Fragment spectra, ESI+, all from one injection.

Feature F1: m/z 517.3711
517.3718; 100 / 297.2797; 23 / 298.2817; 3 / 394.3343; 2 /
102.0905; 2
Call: Best ion formula, uncertain: C26H54NaO8+. This ion alone may not settle the call. (p = 0.72). Eluted at 7.2 min.
Fragment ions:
297.2797 = C19H37O2+
517.3718 = C26H54NaO8+ precursor

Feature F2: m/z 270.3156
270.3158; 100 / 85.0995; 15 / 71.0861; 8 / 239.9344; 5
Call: The ion is C18H40N+. This scan alone may not settle the call. Eluted at 7.2 min.

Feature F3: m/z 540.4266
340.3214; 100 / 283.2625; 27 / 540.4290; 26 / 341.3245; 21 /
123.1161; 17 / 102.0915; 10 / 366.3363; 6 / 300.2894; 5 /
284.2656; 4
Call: C31H58NO6+; most likely C31H57NO6 as [M+H]+. No structure assigned. Class: Fatty Acyls. (p = 0.81). Eluted at 7.3 min.
Fragment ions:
102.0915 = C5H12NO+
123.1161 = C9H15+
283.2625 = C18H35O2+
300.2894 = C18H38NO2+
340.3214 = C21H42NO2+
366.3363 = C23H44NO2+
540.4290 = C31H58NO6+ precursor
Structure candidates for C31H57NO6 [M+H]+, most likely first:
CCCCCCCCCCCCCCCC(=O)OCCN1C(C)(C)CC(OC(=O)CCC(=O)O)CC1(C)C (in silico) 23%
not listed 77%

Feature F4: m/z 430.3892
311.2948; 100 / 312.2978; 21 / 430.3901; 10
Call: [M]+ of C25H52NO4; a weak lead is bis(2-hydroxyethyl)-methyl-(2-octadecanoyloxyethyl)azanium, CCCCCCCCCCCCCCCCCC(=O)OCC[N+](C)(CCO)CCO or something close to it. (p = 0.62). Eluted at 7.4 min.
Fragment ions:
311.2948 = C20H39O2+
430.3901 = C25H52NO4+ precursor
Structure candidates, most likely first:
bis(2-hydroxyethyl)-methyl-(2-octadecanoyloxyethyl)azanium, CCCCCCCCCCCCCCCCCC(=O)OCC[N+](C)(CCO)CCO as [M]+ 62%
2-(2-prop-2-enoxyethoxy)ethyl octadecanoate, C=CCOCCOCCOC(=O)CCCCCCCCCCCCCCCCC as [M+NH4]+ 4%
2-[2-[2-(methylamino)ethoxy]ethoxy]ethyl octadecanoate, CCCCCCCCCCCCCCCCCC(=O)OCCOCCOCCNC as [M+H]+ 3%
not listed 31%

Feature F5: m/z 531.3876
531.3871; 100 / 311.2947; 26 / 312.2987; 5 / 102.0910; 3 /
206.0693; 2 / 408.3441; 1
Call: Best ion formula, uncertain: C27H56NaO8+. Class: Organooxygen compounds. This ion alone may not settle the call. (p = 0.73). Eluted at 7.5 min.
Fragment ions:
311.2947 = C20H39O2+
531.3871 = C27H56NaO8+ precursor

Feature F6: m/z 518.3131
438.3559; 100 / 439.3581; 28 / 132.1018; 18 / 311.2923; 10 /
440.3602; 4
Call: C24H49NNaO7S+; most likely C24H49NO7S as [M+Na]+. No structure assigned. (p = 0.89). Eluted at 7.5 min.
Fragment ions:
132.1018 = C6H14NO2+
311.2923 = C20H39O2+
438.3559 = C24H49NNaO4+
Structure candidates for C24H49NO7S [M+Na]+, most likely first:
CCCCCCCCCCCCCCCCCC(=O)OCCN(CCO)CCOS(=O)(=O)O (in silico) 21%
not listed 79%

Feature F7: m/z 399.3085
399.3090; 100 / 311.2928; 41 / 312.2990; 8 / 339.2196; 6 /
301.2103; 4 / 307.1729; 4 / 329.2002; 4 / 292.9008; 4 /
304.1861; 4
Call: Ranked ion formulas (unconfirmed): C23H43O5+ (42% of fragment height). Eluted at 7.6 min.

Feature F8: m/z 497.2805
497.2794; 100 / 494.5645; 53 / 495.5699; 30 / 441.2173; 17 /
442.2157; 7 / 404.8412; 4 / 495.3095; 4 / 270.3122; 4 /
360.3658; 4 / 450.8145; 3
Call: Best ion formula, uncertain: C24H41N4O5S+. This scan alone may not settle the call. Eluted at 7.8 min.

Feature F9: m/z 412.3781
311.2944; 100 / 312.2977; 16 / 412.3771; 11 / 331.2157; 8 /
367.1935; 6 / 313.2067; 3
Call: Best ion formula, uncertain: C25H50NO3+. (p = 0.74). Eluted at 7.8 min.
Fragment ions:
311.2944 = C20H39O2+
412.3771 = C25H50NO3+ precursor
Structure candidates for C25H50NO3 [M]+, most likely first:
2-(4-methylmorpholin-4-ium-4-yl)ethyl octadecanoate, CCCCCCCCCCCCCCCCCC(=O)OCC[N+]1(C)CCOCC1 24%
not listed 76%

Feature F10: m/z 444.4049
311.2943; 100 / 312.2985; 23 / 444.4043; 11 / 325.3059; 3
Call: Best ion formula, uncertain: C26H54NO4+. (p = 0.68). Eluted at 7.9 min.
Fragment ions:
311.2943 = C20H39O2+
444.4043 = C26H54NO4+ precursor
Structure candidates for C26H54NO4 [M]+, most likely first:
CCCCCCCCCCCCCCCCCC(=O)OCC[N+](C)(C)CCOCCO (in silico) 11%
not listed 89%

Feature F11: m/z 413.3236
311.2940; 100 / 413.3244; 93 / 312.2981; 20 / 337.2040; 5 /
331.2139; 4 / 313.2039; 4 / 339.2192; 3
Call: Ranked ion formulas (unconfirmed): C24H45O5+ (42% of fragment height). Eluted at 8.0 min.

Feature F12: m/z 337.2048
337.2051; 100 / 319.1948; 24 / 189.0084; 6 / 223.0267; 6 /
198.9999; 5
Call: Best ion formula, uncertain: C19H30ClN2O+. This scan alone may not settle the call. Eluted at 8.0 min.

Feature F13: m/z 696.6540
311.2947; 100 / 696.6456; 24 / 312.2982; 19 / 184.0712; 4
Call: Best ion formula, uncertain: C43H86NO5+. (p = 0.53). Eluted at 8.4 min.
Fragment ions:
311.2947 = C20H39O2+
696.6456 = C43H86NO5+ precursor
Structure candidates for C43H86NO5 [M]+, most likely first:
2-hydroxyethyl-methyl-bis(2-octadecanoyloxyethyl)azanium, CCCCCCCCCCCCCCCCCC(=O)OCC[N+](C)(CCO)CCOC(=O)CCCCCCCCCCCCCCCCC 36%
not listed 64%

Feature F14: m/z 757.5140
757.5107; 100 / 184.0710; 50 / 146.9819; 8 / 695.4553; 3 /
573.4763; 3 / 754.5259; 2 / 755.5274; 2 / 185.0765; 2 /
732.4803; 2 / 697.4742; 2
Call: Best ion formula, uncertain: C40H74N2O9P+. This scan alone may not settle the call. Eluted at 9.4 min.

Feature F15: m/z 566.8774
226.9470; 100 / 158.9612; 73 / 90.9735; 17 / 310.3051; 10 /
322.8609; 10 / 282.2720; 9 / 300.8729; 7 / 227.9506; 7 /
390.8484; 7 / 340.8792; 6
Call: Reads as inorganic or metal-containing ion. (p = 0.80). Eluted at 9.5 min.

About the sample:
Species: Mus musculus
MS platform: impact
Preparation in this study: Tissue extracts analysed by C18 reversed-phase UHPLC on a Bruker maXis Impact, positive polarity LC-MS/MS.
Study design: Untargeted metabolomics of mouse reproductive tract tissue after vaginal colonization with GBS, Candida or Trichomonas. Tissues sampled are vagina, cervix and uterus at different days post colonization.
Treatment: Candida colonization
Material: uterus
Method: C18 RP-UHPLC positive maXis Impact
Keywords: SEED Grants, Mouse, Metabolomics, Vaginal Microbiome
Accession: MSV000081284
